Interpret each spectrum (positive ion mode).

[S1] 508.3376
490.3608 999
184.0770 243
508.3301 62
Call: Tentative composition C25H51NO7P+. A better scan would help confirm this. Much of the strong signal is not assigned to this ion. Retention time: 7.1 min.

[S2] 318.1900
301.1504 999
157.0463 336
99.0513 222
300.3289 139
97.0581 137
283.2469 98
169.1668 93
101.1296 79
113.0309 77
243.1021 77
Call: Ion formula C15H28NO6+; adduct and structure open. A better scan would help confirm this. Retention time: 7.2 min.

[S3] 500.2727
457.2317 999 C21H39NaO7P+
439.2213 140 C21H37NaO6P+
337.2732 81 C21H37O3+
Call: A weak lead: LPE 18:2, C23H44NO7P, [M+Na]+. Retention time: 7.2 min.

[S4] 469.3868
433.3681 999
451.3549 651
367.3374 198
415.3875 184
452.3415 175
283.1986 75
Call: Tentative composition C28H53O5+. A better scan would help confirm this. Retention time: 7.2 min.

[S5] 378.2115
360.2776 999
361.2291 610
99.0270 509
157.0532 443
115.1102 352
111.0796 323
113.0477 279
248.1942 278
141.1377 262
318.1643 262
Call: Low-mass fragments fit 141.1377 C8H17N2+. No formula scored well. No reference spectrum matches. Retention time: 7.3 min.

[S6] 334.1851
215.1276 999 C11H19O4+
97.0644 777 C6H9O+
113.0593 706 C6H9O2+
99.0437 592 C5H7O2+
101.0596 519 C5H9O2+
169.0855 372 C9H13O3+
123.0810 348 C8H11O+
131.0702 344 C6H11O3+
115.0747 321 C6H11O2+
111.0803 297 C7H11O+
Call: C15H28NO7+; most likely C15H24O7 as [M+NH4]+. No structure assigned. A better scan would help confirm this. Retention time: 7.3 min.

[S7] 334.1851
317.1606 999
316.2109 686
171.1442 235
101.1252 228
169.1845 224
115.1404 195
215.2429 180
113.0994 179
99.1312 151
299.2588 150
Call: Ion formula C15H28NO7+; adduct and structure open. A better scan would help confirm this. Retention time: 7.3 min.

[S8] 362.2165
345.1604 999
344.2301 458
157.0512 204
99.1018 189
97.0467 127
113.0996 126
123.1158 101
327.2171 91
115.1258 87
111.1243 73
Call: Ion formula C17H32NO7+; adduct and structure open. A better scan would help confirm this. Retention time: 7.4 min.

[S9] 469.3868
415.3561 999 C28H47O2+
433.3667 271 C28H49O3+
291.2314 248
397.3462 158 C28H45O+
133.0858 101
109.1008 93 C8H13+
123.1166 87 C9H15+
133.1009 86 C10H13+
135.1166 83 C10H15+
95.0851 83 C7H11+
Call: Tentative composition C28H53O5+. Retention time: 7.4 min.

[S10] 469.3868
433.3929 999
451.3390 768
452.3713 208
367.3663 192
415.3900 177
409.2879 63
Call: Tentative composition C28H53O5+. A better scan would help confirm this. Retention time: 7.4 min.

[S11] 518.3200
459.2478 999 C21H41NaO7P+
104.1067 417 C5H14NO+
460.2506 131
518.3214 95 C24H50NNaO7P+ precursor
146.9818 91 C2H5NaO4P+
313.2737 54 C19H37O3+
Call: Probably LPC 16:0, C24H50NO7P, as [M+Na]+. Retention time: 7.5 min.

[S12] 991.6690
496.3807 999
599.4754 440 C30H68N2O7P+
478.3869 160 C29H52NO4+
510.4060 74 C30H57NO3P+
Call: Ion formula C48H101N2O14P2+; adduct and structure open. A better scan would help confirm this. Retention time: 7.6 min.

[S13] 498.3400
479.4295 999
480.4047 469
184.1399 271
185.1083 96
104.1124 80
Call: Tentative composition C27H48NO7+. A better scan would help confirm this. Much of the strong signal is not assigned to this ion. Retention time: 7.6 min.

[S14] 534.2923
104.1066 999 C5H14NO+
475.2209 440 C21H41KO7P+
534.2927 126 C24H50KNO7P+ precursor
198.0888 53
Call: A weak lead: LPC 16:0, C24H50NO7P, [M+K]+. Retention time: 7.7 min.

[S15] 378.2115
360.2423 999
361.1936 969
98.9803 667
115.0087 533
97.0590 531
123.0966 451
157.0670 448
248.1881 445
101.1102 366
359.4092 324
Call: No formula scored well. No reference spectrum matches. Retention time: 7.7 min.

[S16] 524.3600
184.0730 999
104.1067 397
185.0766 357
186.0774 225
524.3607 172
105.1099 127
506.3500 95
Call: Ion formula C26H53NO7P+; adduct and structure open. Class: Glycerophospholipids. The selected precursor is its M+2 isotope peak. Retention time: 7.8 min.

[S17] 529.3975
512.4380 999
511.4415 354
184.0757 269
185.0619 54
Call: Tentative composition C32H53N2O4+. Much of the strong signal is not assigned to this ion. Retention time: 7.8 min.

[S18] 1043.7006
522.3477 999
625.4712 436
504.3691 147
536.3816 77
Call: Ion formula C52H105N2O14P2+; adduct and structure open. A better scan would help confirm this. Much of the strong signal is not assigned to this ion. Retention time: 7.8 min.

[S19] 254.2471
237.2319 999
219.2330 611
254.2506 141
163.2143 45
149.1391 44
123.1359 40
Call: Ion formula C16H32NO+; adduct and structure open. A better scan would help confirm this. Much of the strong signal is not assigned to this ion. Retention time: 7.9 min.

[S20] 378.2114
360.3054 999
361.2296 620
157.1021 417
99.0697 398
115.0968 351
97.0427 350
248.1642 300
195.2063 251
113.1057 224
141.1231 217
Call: No formula scored well. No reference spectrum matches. Retention time: 7.9 min.

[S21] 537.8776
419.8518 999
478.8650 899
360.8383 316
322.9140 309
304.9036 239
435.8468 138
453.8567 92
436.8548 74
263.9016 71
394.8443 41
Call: Likely inorganic or metal-containing ion. Retention time: 7.9 min.

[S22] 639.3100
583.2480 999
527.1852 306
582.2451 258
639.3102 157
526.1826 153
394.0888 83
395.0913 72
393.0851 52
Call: Mass differences fit C4H8 to 583.2480. Candidate ion formulas, none certain: C31H47N2O12+ (score 0.12, explains 64%). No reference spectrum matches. Retention time: 8.0 min.

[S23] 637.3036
581.2413 999 C29H43O8P2+
525.1793 377 C25H35O8P2+
393.0854 160 C15H23O8P2+
637.3044 130 C33H51O8P2+ precursor
337.0229 70 C11H15O8P2+
469.1163 43 C21H27O8P2+
Call: Tentative composition C33H51O8P2+. Another ion of the same compound would help confirm this. Retention time: 8.1 min.

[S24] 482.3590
104.1067 999 C5H14NO+
482.3594 503 C24H53NO6P+ precursor
184.0731 268 C5H15NO4P+
124.9997 54 C2H6O4P+
Call: Probably LPC O-16:0, C24H52NO6P, as [M+H]+. Retention time: 8.3 min.

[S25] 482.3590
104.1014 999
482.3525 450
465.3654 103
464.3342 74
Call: Tentative composition C24H53NO6P+. A better scan would help confirm this. Much of the strong signal is not assigned to this ion. Retention time: 8.3 min.

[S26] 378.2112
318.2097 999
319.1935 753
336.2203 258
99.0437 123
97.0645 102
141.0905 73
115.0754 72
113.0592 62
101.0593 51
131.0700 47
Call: Tentative composition C17H32NO8+. This spectrum alone may not be enough to confirm it. Retention time: 8.3 min.

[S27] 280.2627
263.2363 999 C18H31O+
280.2627 849 C18H34NO+ precursor
245.2258 775 C18H29+
95.0851 230 C7H11+
109.1008 226 C8H13+
123.1165 151 C9H15+
149.1322 130 C11H17+
165.1634 128 C12H21+
135.1165 126 C10H15+
163.1478 115 C12H19+
Call: A weak lead: FA 18:2 amide, C18H33NO, [M+H]+. Retention time: 8.4 min.

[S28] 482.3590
104.1067 999 C5H14NO+
482.3593 550 C24H53NO6P+ precursor
184.0731 199 C5H15NO4P+
Call: Probably LPC O-16:0, C24H52NO6P, as [M+H]+. Retention time: 8.4 min.

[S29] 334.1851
215.1274 999 C11H19O4+
97.0644 930 C6H9O+
101.0595 837 C5H9O2+
115.0750 803 C6H11O2+
99.0435 784 C5H7O2+
131.0701 640 C6H11O3+
113.0590 573 C6H9O2+
169.0856 511 C9H13O3+
123.0807 360 C8H11O+
316.1919 359
Call: Tentative composition C15H28NO7+. This spectrum alone may not be enough to confirm it. Retention time: 8.4 min.

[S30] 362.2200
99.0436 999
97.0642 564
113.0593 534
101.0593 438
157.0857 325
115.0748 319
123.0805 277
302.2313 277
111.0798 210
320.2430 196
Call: Low-mass fragments fit 157.0857 C8H13O3+, 123.0805 C8H11O+, 115.0748 C6H11O2+, 113.0593 C6H9O2+, 111.0798 C7H11O+, 101.0593 C5H9O2+, 99.0436 C5H7O2+. No formula scored well. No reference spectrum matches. Retention time: 8.4 min.

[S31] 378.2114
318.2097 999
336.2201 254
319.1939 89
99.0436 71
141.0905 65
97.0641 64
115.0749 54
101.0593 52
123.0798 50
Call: Low-mass fragments fit 141.0905 C8H13O2+, 115.0749 C6H11O2+, 101.0593 C5H9O2+, 99.0436 C5H7O2+. No formula scored well. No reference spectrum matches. Retention time: 8.4 min.

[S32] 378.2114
318.2092 999
99.0435 418 C5H7O2+
97.0643 258 C6H9O+
336.2213 256
141.0907 181 C8H13O2+
113.0595 163 C6H9O2+
115.0749 149 C6H11O2+
101.0587 106 C5H9O2+
142.0984 91
121.1013 88 C9H13+
Call: C17H32NO8+; most likely C17H28O8 as [M+NH4]+. No structure assigned. A better scan would help confirm this. Retention time: 8.6 min.

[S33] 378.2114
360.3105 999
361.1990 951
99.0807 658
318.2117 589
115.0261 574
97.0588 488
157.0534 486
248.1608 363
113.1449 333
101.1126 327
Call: Tentative composition C17H32NO8+. A better scan would help confirm this. Retention time: 8.6 min.

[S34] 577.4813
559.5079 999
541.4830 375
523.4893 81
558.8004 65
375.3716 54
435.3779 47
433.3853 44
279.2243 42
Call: Ion formula C36H65O5+; adduct and structure open. A better scan would help confirm this. Retention time: 8.6 min.

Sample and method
Organism or sample type: Homo sapiens
MS platform: LTQ Velos ETD
This injection: method: LC-MS/MS lipidomics positive mode; material: blood plasma; clinical group: reference population, no known metabolic disease
Title: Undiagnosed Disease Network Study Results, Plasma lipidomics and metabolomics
